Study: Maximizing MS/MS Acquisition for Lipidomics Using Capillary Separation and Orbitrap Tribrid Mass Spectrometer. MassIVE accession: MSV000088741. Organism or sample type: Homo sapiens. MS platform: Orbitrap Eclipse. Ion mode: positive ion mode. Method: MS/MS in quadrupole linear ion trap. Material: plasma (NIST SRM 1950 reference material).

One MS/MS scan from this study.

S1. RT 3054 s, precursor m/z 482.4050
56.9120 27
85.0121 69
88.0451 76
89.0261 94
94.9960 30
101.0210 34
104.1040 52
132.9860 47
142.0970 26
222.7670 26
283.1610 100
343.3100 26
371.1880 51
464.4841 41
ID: No formula scored well. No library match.
